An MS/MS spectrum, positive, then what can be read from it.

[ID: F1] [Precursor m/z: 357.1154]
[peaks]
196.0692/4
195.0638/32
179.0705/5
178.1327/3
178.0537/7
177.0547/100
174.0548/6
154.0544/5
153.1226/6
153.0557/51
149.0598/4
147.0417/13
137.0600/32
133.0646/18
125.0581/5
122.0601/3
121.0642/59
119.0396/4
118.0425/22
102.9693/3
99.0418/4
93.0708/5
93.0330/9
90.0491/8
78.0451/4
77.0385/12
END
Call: Tentatively COc1ccc(C=CC(=O)O)c(OC2OC(CO)C(O)C(O)C2O)c1 or a related isomer (C16H20O9, [M+H]+). Retention time: 127 s.
Assigned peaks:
m/z 77.0385 C6H5+
m/z 93.0330 C6H5O+
m/z 93.0708 C7H9+
m/z 121.0642 C8H9O+
m/z 125.0581 C7H9O2+
m/z 133.0646 C9H9O+
m/z 137.0600 C8H9O2+
m/z 153.0557 C8H9O3+
m/z 177.0547 C10H9O3+
m/z 179.0705 C10H11O3+
m/z 195.0638 C10H11O4+
Ranked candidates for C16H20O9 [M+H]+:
COc1ccc(C=CC(=O)O)c(OC2OC(CO)C(O)C(O)C2O)c1 0.69
none of these 0.31

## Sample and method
Mass spectrometer: Maxis II HD Bruker q-TOF
Run type: standard
Data set: NIH NGC Natural Products 2406 Standards analyzed by untargeted LC-MS/MS in positive ionization mode - part 1
Keywords: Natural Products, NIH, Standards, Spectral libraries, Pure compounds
